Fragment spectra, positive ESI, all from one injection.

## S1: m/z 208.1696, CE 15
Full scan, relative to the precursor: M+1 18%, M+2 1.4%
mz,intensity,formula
136.0749,75,C8H10NO+
148.0768,83,
149.0833,84,
153.1380,62,
162.0915,216,
163.0979,101,
165.1136,57,
176.1071,340,
177.1117,70,
177.1173,113,
178.1232,401,C11H16NO+
179.1261,78,
192.1376,878,C12H18NO+
193.1360,96,
193.1469,491,C12H19NO+•
193.1695,88,
203.2554,608,
208.1703,999,precursor
What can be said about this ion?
Ion C13H22NO+, likely [M+H]+ of C13H21NO; structure open. This scan alone may not settle the call. Retention 2.9 min.

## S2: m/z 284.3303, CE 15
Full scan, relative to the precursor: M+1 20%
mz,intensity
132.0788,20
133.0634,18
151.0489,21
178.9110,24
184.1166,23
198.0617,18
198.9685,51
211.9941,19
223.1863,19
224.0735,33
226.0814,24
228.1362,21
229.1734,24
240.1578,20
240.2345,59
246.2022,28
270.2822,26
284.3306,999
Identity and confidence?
Tentative composition C19H42N+. Retention 2.7 min.

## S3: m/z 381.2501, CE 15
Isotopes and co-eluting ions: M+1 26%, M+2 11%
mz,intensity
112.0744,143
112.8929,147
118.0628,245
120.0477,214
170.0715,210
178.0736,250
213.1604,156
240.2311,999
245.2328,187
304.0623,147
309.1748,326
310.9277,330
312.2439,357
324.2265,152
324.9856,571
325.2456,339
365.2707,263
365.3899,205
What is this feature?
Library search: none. No formula scored well. Losses from the precursor: C2H8NO4P to 240.2311. Retention 2.9 min.

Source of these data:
Mass spectrometer: Waters SYNAPT G2-S
